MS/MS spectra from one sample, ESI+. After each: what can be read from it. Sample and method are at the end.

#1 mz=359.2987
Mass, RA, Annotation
135.117, 100, C10H15+
149.133, 82, C11H17+
107.086, 77, C8H11+
121.101, 53, C9H13+
95.087, 48, C7H11+
161.131, 36, 
163.148, 33, C12H19+ (loss of C12H20O2)
133.101, 33, C10H13+
109.102, 30, C8H13+
189.164, 28, C14H21+ (loss of C10H18O2)
147.119, 26, 
195.137, 25, 
93.072, 25, 
177.127, 21, 
159.116, 19, 
203.177, 18, 
105.070, 18, C8H9+
145.102, 17, C11H13+
Result: Tentatively Lithocholic acid, CC(CCC(=O)O)C1CCC2C3CCC4CC(O)CCC4(C)C3CCC12C or a related isomer (C24H40O3, [M+H-H2O]+). Eluted at 466 s.
Chance of each structure for C24H40O3 [M+H-H2O]+: Lithocholic acid, CC(CCC(=O)O)C1CCC2C3CCC4CC(O)CCC4(C)C3CCC12C 48%; CC(CCC(=O)O)C1CCC2C3CCC4CCCC(O)C4(C)C3CCC12C 4%; CC(CCC1CCC2C3CCC4CC(O)CCC4(C)C3CCC12C)C(=O)O 3%; not listed 45%

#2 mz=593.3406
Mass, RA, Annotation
468.251, 100, C26H34N3O5+ (loss of C7H11NO)
345.181, 75, C19H25N2O4+
593.336, 56, C33H45N4O6+ precursor
470.267, 54, 
344.173, 54, C19H24N2O4+•
469.253, 33, 
343.165, 29, C19H23N2O4+
346.186, 16, 
471.265, 14, C30H35N2O3+ (loss of C3H10N2O3)
591.318, 11, 
466.236, 10, C26H32N3O5+ (loss of C7H13NO)
166.087, 8, C9H12NO2+
285.159, 5, C17H21N2O2+
563.318, 5, 
180.103, 4, C10H14NO2+
438.248, 4, 
271.143, 4, 
468.176, 3, 
Result: Ion C33H45N4O6+, likely [M+H]+ of C33H44N4O6; structure open. Eluted at 172 s.
Chance of each structure for C33H44N4O6 [M+H]+: CCC1=C(C)C(=O)NC1CC1=NC(=Cc2[nH]c(CC3NC(=O)C(CC)C3C)c(C)c2CCC(=O)O)C(CCC(=O)O)=C1C (in silico) 12%; CCC=C(C)C(Cc1[nH]c(C=C2N=C(CC3NC(=O)C(C)=C3CC)C(C)=C2CCC(=O)O)c(CCC(=O)O)c1C)NC=O 4%; not listed 84%

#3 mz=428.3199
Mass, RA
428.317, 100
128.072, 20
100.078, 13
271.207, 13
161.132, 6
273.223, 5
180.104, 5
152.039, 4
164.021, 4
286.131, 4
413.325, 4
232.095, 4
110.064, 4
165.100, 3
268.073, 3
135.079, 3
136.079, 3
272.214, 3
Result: The ion is C27H42NO3+. Eluted at 198 s.

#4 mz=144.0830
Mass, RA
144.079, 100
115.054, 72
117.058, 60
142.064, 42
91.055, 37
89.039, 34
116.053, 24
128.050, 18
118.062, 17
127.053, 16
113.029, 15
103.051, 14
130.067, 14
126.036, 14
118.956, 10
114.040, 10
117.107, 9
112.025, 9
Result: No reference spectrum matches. No confident formula. Fragments with one fitting formula: 128.050 C9H6N+, 91.055 C7H7+, 89.039 C7H5+. Eluted at 38 s.

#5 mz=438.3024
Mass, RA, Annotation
266.284, 100, C18H36N+ (loss of C3H9O6P)
284.294, 22, 
267.287, 20, 
364.261, 5, C18H39NO4P+ (loss of C3H6O2)
155.012, 5, C3H8O5P+
438.299, 4, C21H45NO6P+ precursor
285.297, 3, 
420.290, 3, 
Result: A weak lead: LPE O-16:1, C21H44NO6P, [M+H]+. A better scan would help confirm this. Eluted at 443 s.

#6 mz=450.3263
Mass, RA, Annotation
414.299, 100, C26H40NO3+ (loss of 2 H2O)
339.268, 83, C24H35O+ (loss of C2H9NO4)
201.166, 59, 
215.179, 56, C16H23+
321.258, 50, C24H33+ (loss of C2H11NO5)
158.082, 36, C7H12NO3+
177.127, 33, C12H17O+
175.149, 31, C13H19+
340.272, 30, 
149.133, 26, C11H17+
187.148, 26, C14H19+
211.145, 25, 
159.116, 25, 
163.115, 24, 
161.134, 23, 
173.135, 19, 
147.118, 19, C11H15+
189.166, 18, 
Result: [M+H]+ of C26H43NO5; probably Glycoursodeoxycholic acid, CC(CCC(=O)NCC(=O)O)C1CCC2C3C(O)CC4CC(O)CCC4(C)C3CCC12C or a near isomer. A better scan would help confirm this. Eluted at 292 s.

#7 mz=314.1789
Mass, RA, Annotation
131.049, 100, C9H7O+ (loss of C10H17NO2)
103.055, 61, C8H7+
161.058, 43, 
138.091, 36, C8H12NO+ (loss of C11H12O2)
132.054, 14, 
187.073, 8, 
135.042, 7, 
201.088, 6, 
162.059, 5, 
112.077, 5, C6H10NO+
202.089, 4, 
105.035, 4, 
149.062, 4, 
184.169, 3, 
104.056, 3, 
231.092, 3, 
134.084, 3, 
141.066, 3, 
Result: Tentative composition C19H24NO3+. A better scan would help confirm this. Eluted at 361 s.

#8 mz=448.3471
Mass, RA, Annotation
273.221, 100, C19H29O+ (loss of C8H17NO3)
255.212, 28, C19H27+ (loss of C8H19NO4)
161.135, 26, 
274.225, 18, 
401.303, 14, 
413.313, 9, 
165.088, 8, 
147.082, 7, C10H11O+
412.321, 7, C27H42NO2+ (loss of 2 H2O)
430.322, 6, 
256.215, 5, 
147.117, 5, C11H15+
402.302, 4, C25H40NO3+ (loss of C2H6O)
395.302, 4, 
199.148, 3, 
327.270, 3, 
162.136, 3, 
213.160, 3, 
Result: Tentative composition C27H46NO4+. A better scan would help confirm this. Eluted at 150 s.

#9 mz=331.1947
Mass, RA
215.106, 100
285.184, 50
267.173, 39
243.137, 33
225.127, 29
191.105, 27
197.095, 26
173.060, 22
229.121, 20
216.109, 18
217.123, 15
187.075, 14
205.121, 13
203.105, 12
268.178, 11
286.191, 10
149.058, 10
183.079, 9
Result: The ion is C20H27O4+. A better scan would help confirm this. Eluted at 376 s.

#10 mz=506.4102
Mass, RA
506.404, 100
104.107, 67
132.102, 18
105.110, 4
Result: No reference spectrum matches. Tentative formulas, best first: C27H56NO7+, score 0.63. Fragments with one fitting formula: 132.102 C6H14NO2+, 104.107 C5H14NO+. Eluted at 458 s.

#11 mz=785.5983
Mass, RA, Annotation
357.279, 100, C24H37O2+
358.282, 27, 
339.267, 18, 
375.290, 6, C24H39O3+
135.118, 5, C10H15+
340.274, 5, 
359.283, 3, 
321.262, 3, 
207.139, 3, 
215.179, 3, 
235.173, 3, 
376.290, 3, 
149.134, 3, 
221.156, 3, 
247.170, 2, 
195.142, 2, 
175.150, 2, 
223.170, 2, 
Result: The ion is C48H81O8+. A better scan would help confirm this. Eluted at 322 s.
Chance of each structure for C24H40O4 [2M+H]+: Deoxycholic acid, CC(CCC(=O)O)C1CCC2C3CCC4CC(O)CCC4(C)C3CC(O)C12C 30%; not listed 70%

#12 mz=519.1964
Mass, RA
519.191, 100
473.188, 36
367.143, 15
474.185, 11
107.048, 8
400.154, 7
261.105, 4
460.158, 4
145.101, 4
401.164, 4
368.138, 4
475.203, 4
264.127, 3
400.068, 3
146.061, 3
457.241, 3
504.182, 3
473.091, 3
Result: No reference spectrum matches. No confident formula. Losses from the precursor: CH2O2 to 473.188. Fragments with one fitting formula: 145.101 C11H13+. Eluted at 197 s.

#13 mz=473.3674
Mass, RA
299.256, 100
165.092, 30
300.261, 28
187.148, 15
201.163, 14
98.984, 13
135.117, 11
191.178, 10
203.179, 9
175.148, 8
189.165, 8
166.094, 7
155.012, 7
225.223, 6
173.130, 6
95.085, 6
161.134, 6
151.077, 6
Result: The ion is C30H49O4+. Eluted at 386 s.

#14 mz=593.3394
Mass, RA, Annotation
344.173, 100, C19H24N2O4+•
343.165, 92, C19H23N2O4+
345.179, 75, C14H25N4O6+
468.249, 60, C26H34N3O5+ (loss of C7H11NO)
593.334, 48, C33H45N4O6+ precursor
470.267, 45, C26H36N3O5+ (loss of C7H9NO)
469.254, 25, 
591.321, 19, 
471.266, 17, C30H35N2O3+ (loss of C3H10N2O3)
466.240, 15, C31H32NO3+ (loss of C2H13N3O3)
346.185, 13, C14H26N4O6+•
467.238, 9, 
438.245, 6, C30H32NO2+ (loss of C3H13N3O4)
180.098, 5, C5H14N3O4+
344.119, 5, 
422.235, 5, C26H32NO4+ (loss of C7H13N3O2)
166.091, 5, 
421.233, 4, C22H33N2O6+ (loss of C11H12N2)
Result: Ion C33H45N4O6+, likely [M+H]+ of C33H44N4O6; structure open. Eluted at 173 s.
Chance of each structure for C33H44N4O6 [M+H]+: CCC1=C(C)C(=O)NC1CC1=NC(=Cc2[nH]c(CC3NC(=O)C(CC)C3C)c(C)c2CCC(=O)O)C(CCC(=O)O)=C1C (in silico) 12%; CCC=C(C)C(Cc1[nH]c(C=C2N=C(CC3NC(=O)C(C)=C3CC)C(C)=C2CCC(=O)O)c(CCC(=O)O)c1C)NC=O 4%; not listed 84%

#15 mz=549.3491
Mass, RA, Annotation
424.259, 100, C25H34N3O3+ (loss of C7H11NO)
300.183, 75, C18H24N2O2+•
549.343, 73, C32H45N4O4+ precursor
299.175, 48, C18H23N2O2+
425.264, 42, 
257.164, 30, C16H21N2O+
301.181, 17, C19H25O3+
547.356, 16, 
285.161, 15, C17H21N2O2+
422.245, 10, C25H32N3O3+ (loss of C7H13NO)
423.248, 9, 
258.169, 9, 
180.103, 9, 
245.163, 9, 
406.253, 9, C30H32N+ (loss of C2H13N3O4)
364.235, 6, 
426.271, 6, 
407.246, 6, C24H31N4O2+ (loss of C8H14O2)
Result: Tentative composition C32H45N4O4+. Eluted at 273 s.

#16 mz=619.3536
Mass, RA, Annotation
315.168, 100, 
202.084, 59, C10H13NNaO2+
540.007, 52, 
327.168, 28, 
316.171, 19, 
477.990, 19, 
558.018, 17, 
619.346, 16, C33H48N4NaO6+ precursor
475.994, 12, 
393.970, 10, 
148.074, 10, C7H11NNaO+
455.988, 9, 
415.973, 7, 
413.978, 7, 
203.087, 7, 
328.170, 6, 
331.954, 6, 
180.102, 5, C10H14NO2+
Result: [M+Na]+ of C33H48N4O6, probably Stercobilinogen, CCC1C(=O)NC(Cc2[nH]c(Cc3[nH]c(CC4NC(=O)C(C)C4CC)c(C)c3CCC(=O)O)c(CCC(=O)O)c2C)C1C. Eluted at 298 s.
Chance of each structure for C33H48N4O6 [M+Na]+: Stercobilinogen, CCC1C(=O)NC(Cc2[nH]c(Cc3[nH]c(CC4NC(=O)C(C)C4CC)c(C)c3CCC(=O)O)c(CCC(=O)O)c2C)C1C 71%; not listed 29%

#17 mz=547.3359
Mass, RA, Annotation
422.243, 100, C25H32N3O3+ (loss of C7H11NO)
255.149, 35, C16H19N2O+
423.246, 31, 
256.153, 6, 
424.251, 4, 
362.223, 2, 
271.144, 2, 
Result: Ion C32H43N4O4+, likely [M+H]+ of C32H42N4O4; structure open. Likely class: Tetrapyrroles and derivatives. Eluted at 276 s.

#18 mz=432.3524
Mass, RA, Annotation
414.336, 100, C27H44NO2+ (loss of H2O)
415.340, 28, 
112.076, 11, C6H10NO+
273.220, 6, 
161.132, 6, C12H17+
255.212, 5, C19H27+ (loss of C8H19NO3)
416.347, 5, 
124.113, 2, 
Result: Tentatively CC1CNC2C(C)C3C(CC4C5CCC6CC(O)CCC6(C)C5CCC43C)OC2(O)C1 or a related isomer (C27H45NO3, [M+H]+). Likely class: Steroids and steroid derivatives. Eluted at 214 s.
Chance of each structure for C27H45NO3 [M+H]+: CC1CNC2C(C)C3C(CC4C5CCC6CC(O)CCC6(C)C5CCC43C)OC2(O)C1 24%; CC1CNC2(CC1O)OC1CC3C4CCC5CC(O)CCC5(C)C4CCC3(C)C1C2C 6%; Peimine, CC1CCC2N(C1)CC1C3CC4C(CC(O)C5CC(O)CCC54C)C3CCC1C2(C)O 3%; not listed 67%

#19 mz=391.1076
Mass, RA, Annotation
223.060, 100, C11H11O5+ (loss of C8H8O4)
153.019, 47, C7H5O4+
179.035, 20, C9H7O4+
139.041, 15, 
165.053, 14, 
149.024, 14, C8H5O3+
247.058, 13, 
224.066, 12, 
205.052, 11, 
287.056, 9, C15H11O6+ (loss of C4H8O3)
181.046, 9, 
177.055, 9, C10H9O3+
191.070, 8, C11H11O3+
209.046, 8, 
265.945, 7, 
195.060, 6, 
144.082, 6, 
225.067, 6, 
Result: Ion C19H19O9+, likely [M+H]+ of C19H18O9; structure open. A better scan would help confirm this. Eluted at 41 s.

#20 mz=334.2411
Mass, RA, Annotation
334.238, 100, C20H32NO3+ precursor
123.045, 32, C7H7O2+
86.097, 8, C5H12N+
224.202, 6, C14H26NO+ (loss of C6H6O2)
124.050, 3, 
175.075, 3, C11H11O2+ (loss of C9H21NO)
112.074, 2, 
149.062, 2, 
87.099, 2, 
169.101, 2, C13H13+ (loss of C7H19NO3)
141.107, 2, 
187.140, 1, 
237.126, 1, 
232.133, 1, C14H18NO2+ (loss of C6H14O)
131.045, 1, 
137.051, 1, 
140.103, 1, 
265.161, 1, 
Result: Ion C20H32NO3+, likely [M+H]+ of C20H31NO3; structure open. Eluted at 332 s.

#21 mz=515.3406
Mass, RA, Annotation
515.335, 100, C29H48NaO6+ precursor
497.325, 38, C29H46NaO5+ (loss of H2O)
498.329, 19, 
513.357, 5, 
499.324, 3, 
327.292, 3, 
479.305, 3, 
500.339, 3, 
479.332, 2, 
383.204, 2, 
459.270, 2, 
344.154, 2, 
340.292, 2, 
199.084, 2, 
380.746, 2, 
190.098, 2, 
249.063, 2, 
203.052, 2, C6H12NaO6+
Result: Ion C29H48NaO6+, likely [M+Na]+ of C29H48O6; structure open. A better scan would help confirm this. Eluted at 434 s.

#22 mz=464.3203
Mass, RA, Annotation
292.301, 100, C20H38N+ (loss of C3H9O6P)
293.304, 33, 
310.308, 27, 
149.097, 26, C10H13O+
189.127, 20, C13H17O+
151.075, 18, 
191.106, 13, C12H15O2+
155.012, 12, 
136.077, 12, 
390.279, 12, C20H41NO4P+ (loss of C3H6O2)
165.059, 11, 
327.292, 11, 
311.313, 9, 
165.095, 9, 
98.984, 8, H4O4P+
203.140, 7, 
123.049, 7, 
282.286, 7, 
Result: A weak lead: LPE O-18:2, C23H46NO6P, [M+H]+. A better scan would help confirm this. Eluted at 462 s.

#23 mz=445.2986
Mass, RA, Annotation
427.283, 100, 
409.272, 57, 
331.226, 33, 
227.143, 32, C16H19O+
173.096, 30, C12H13O+
301.181, 28, C19H25O3+ (loss of C8H16O2)
283.170, 27, C19H23O2+ (loss of C8H18O3)
428.287, 27, 
109.065, 26, C7H9O+
265.159, 24, 
181.122, 23, 
165.127, 22, C11H17O+
185.132, 22, 
311.201, 22, C21H27O2+ (loss of C6H14O3)
245.154, 22, C16H21O2+
445.294, 19, C27H41O5+ precursor
405.199, 19, 
145.101, 19, C11H13+
Result: Ion C27H41O5+, likely [M+H]+ of C27H40O5; structure open. Eluted at 346 s.
Chance of each structure for C27H40O5 [M+H]+: CC1CCC2(OC1)OC1CC3C4CCC5=CC(O)C(O)CC5(C)C4CC(=O)C3(C)C1C2C 10%; CC1CCC2(OC1)OC1CC3C4CCC5CC(=O)CCC5(C)C4CC(=O)C3(C)C1(O)C2C 5%; not listed 85%

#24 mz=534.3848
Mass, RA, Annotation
474.358, 100, C29H48NO4+ (loss of C2H4O2)
534.378, 42, C31H52NO6+ precursor
299.237, 35, C21H31O+
475.361, 33, 
456.347, 31, C29H46NO3+ (loss of C2H6O3)
317.247, 25, C21H33O2+
427.321, 23, C28H43O3+ (loss of C3H9NO3)
516.368, 18, C31H50NO5+ (loss of H2O)
281.225, 15, 
255.211, 9, C19H27+
428.324, 9, 
457.350, 7, 
161.096, 7, C11H13O+
161.132, 7, C12H17+
165.091, 7, C10H13O2+
178.123, 6, C11H16NO+
300.240, 6, 
517.375, 6, 
Result: Ion C31H52NO6+, likely [M+H]+ of C31H51NO6; structure open. Eluted at 230 s.

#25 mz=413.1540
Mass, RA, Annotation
367.145, 100, C24H19N2O2+ (loss of CH2O2)
413.149, 85, C25H21N2O4+ precursor
368.147, 33, 
261.104, 19, C17H13N2O+ (loss of C8H8O3)
107.049, 16, C7H7O+
294.111, 8, 
369.157, 6, 
252.099, 5, 
248.107, 5, C17H14NO+ (loss of C8H7NO3)
146.059, 5, 
262.107, 4, 
249.113, 2, 
295.119, 2, 
Result: Ion C25H21N2O4+, likely [M+H]+ of C25H20N2O4; structure open. Eluted at 167 s.

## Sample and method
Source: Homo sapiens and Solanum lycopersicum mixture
Acquired on: maXis
Extract: 70/30 methanol/water, SPE Oasis HLB
Serum percent: 0
Material: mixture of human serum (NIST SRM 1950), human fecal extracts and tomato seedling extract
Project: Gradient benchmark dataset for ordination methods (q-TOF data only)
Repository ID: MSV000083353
